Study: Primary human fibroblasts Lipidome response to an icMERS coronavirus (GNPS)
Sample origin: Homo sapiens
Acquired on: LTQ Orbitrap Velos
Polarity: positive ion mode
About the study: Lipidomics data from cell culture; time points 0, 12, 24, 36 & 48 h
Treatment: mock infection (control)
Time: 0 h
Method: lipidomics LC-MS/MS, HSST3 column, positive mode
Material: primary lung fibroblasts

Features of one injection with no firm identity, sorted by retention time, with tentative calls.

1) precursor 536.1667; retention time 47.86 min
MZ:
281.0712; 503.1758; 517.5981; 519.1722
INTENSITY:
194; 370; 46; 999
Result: Reads as siloxane background ion. A better scan would help confirm this. (p = 0.93)

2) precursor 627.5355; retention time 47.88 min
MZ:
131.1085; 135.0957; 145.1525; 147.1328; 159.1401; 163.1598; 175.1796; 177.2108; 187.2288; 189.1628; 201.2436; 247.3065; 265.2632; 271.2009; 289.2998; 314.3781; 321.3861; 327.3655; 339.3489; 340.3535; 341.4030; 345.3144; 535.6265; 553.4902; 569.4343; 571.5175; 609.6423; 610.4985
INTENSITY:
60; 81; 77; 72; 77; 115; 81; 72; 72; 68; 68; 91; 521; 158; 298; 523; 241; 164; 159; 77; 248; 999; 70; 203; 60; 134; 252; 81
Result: The ion is C41H71O4+. A better scan would help confirm this.

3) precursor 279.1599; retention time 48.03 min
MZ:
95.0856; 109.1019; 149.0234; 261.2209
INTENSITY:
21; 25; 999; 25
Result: [M+H]+ of C16H22O4; a weak lead is Dibutyl phthalate, CCCCOC(=O)c1ccccc1C(=O)OCCCC or something close to it. Likely class: Benzene and substituted derivatives. (p = 0.51).
Fragment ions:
- 149.0234: C8H5O3+
Candidates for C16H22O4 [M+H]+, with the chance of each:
- Dibutyl phthalate, CCCCOC(=O)c1ccccc1C(=O)OCCCC (51%)
- Diisobutyl phthalate, CC(C)COC(=O)c1ccccc1C(=O)OCC(C)C (7%)
- MEHP, CCCCC(CC)COC(=O)c1ccccc1C(=O)O (5%)
- something else (37%)

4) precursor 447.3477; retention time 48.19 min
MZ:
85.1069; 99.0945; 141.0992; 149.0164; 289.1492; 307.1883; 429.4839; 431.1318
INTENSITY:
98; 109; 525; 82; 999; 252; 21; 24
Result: Best ion formula, uncertain: C28H47O4+. Some main peaks are unassigned, so the spectrum may be mixed.

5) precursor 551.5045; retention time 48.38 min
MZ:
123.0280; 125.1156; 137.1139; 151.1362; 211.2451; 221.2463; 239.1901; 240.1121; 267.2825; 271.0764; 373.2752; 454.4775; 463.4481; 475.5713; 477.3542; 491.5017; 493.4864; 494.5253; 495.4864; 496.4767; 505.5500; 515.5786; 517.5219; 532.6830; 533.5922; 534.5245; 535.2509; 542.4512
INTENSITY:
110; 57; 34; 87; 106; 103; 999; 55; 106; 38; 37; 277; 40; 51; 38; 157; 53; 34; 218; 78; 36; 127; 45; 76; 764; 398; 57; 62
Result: The ion is C35H67O4+. A better scan would help confirm this.

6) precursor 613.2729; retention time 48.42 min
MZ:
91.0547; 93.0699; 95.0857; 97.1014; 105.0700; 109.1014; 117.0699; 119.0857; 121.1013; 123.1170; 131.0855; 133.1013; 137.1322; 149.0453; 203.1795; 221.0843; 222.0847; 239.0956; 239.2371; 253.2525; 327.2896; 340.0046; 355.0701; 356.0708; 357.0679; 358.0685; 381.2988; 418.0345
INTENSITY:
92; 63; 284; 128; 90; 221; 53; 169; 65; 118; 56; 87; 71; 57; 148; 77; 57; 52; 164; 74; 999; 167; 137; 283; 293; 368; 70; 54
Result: Small ions: 137.1322 C10H17+, 133.1013 C10H13+, 131.0855 C10H11+, 123.1170 C9H15+, 121.1013 C9H13+, 119.0857 C9H11+, 117.0699 C9H9+, 109.1014 C8H13+, 105.0700 C8H9+, 97.1014 C7H13+, 95.0857 C7H11+, 93.0699 C7H9+, 91.0547 C7H7+. No confident formula. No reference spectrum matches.

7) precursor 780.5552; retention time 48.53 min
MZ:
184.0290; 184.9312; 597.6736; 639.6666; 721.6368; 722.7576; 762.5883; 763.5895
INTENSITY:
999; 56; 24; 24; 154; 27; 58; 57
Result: Best ion formula, uncertain: C44H79NO8P+. Likely class: Glycerophospholipids. (p = 0.79).
Fragment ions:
- 184.0290: C8H9O3P+•

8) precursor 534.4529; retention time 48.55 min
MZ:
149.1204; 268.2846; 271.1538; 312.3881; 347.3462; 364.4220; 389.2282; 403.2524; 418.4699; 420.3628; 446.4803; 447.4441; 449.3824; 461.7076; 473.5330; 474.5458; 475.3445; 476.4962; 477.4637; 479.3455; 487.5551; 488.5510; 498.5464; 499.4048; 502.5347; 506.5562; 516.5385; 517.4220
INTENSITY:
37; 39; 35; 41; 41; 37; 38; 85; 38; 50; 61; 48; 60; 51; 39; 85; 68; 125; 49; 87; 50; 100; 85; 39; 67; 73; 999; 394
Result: Best ion formula, uncertain: C33H60NO4+. A better scan would help confirm this.

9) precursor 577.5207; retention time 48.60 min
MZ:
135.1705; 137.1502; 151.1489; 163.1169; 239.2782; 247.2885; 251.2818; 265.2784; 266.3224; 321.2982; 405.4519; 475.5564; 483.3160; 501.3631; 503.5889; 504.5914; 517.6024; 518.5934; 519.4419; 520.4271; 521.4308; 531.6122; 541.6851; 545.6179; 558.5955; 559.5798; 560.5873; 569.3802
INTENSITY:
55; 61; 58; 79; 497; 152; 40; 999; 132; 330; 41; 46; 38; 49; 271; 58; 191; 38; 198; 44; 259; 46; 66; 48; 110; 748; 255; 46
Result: The ion is C37H69O4+. A better scan would help confirm this.

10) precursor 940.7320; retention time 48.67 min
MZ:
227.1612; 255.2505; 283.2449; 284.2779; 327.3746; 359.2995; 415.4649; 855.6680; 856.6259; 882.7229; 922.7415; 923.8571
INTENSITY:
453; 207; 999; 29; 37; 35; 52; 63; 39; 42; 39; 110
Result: The ion is C50H102NO14+. A better scan would help confirm this. Some main peaks are unassigned, so the spectrum may be mixed.

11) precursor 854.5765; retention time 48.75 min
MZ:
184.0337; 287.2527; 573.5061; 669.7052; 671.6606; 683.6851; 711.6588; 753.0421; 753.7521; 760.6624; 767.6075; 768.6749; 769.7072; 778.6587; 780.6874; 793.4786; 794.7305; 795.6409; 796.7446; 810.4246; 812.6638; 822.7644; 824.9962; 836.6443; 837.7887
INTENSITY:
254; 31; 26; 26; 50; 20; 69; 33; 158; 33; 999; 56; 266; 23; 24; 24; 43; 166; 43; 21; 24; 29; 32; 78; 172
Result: Best ion formula, uncertain: C43H85NO13P+.

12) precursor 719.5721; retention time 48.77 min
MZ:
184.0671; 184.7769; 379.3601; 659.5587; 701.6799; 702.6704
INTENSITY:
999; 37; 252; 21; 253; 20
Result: Best ion formula, uncertain: C39H80N2O7P+. A better scan would help confirm this. Some main peaks are unassigned, so the spectrum may be mixed.

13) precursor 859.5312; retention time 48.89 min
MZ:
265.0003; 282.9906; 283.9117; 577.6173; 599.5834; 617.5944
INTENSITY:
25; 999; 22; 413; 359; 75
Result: The ion is C43H81NaO13P+. A better scan would help confirm this.

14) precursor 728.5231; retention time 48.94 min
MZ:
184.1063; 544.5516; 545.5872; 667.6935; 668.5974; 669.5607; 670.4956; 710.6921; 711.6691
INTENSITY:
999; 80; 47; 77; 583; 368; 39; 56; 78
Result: Best ion formula, uncertain: C40H75NO8P+. A better scan would help confirm this. Some main peaks are unassigned, so the spectrum may be mixed.

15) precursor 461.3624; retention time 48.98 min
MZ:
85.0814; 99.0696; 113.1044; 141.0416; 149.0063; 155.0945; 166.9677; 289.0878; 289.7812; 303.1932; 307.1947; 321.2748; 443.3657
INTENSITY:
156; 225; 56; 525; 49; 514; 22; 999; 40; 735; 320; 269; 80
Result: Best ion formula, uncertain: C29H49O4+. A better scan would help confirm this. Some main peaks are unassigned, so the spectrum may be mixed.

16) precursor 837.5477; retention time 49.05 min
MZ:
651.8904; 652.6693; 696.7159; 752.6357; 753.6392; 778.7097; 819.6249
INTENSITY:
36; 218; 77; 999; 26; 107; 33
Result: Best ion formula, uncertain: C43H82O13P+. Another ion of the same compound would help confirm this. Some main peaks are unassigned, so the spectrum may be mixed.

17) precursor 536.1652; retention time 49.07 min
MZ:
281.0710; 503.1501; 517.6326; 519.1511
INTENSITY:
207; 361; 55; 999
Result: Reads as siloxane background ion. A better scan would help confirm this. (p = 0.93)

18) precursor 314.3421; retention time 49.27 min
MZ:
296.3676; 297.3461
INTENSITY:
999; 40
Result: Best ion formula, uncertain: C20H44NO+. A better scan would help confirm this. Some main peaks are unassigned, so the spectrum may be mixed.

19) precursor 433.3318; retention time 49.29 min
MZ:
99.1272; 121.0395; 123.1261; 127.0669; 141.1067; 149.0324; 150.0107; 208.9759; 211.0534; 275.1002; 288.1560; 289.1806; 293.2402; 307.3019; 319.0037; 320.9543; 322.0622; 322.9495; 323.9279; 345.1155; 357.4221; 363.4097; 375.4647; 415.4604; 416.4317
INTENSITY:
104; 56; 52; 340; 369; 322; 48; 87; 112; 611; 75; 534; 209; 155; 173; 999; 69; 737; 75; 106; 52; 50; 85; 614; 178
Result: Best ion formula, uncertain: C27H45O4+. A better scan would help confirm this.
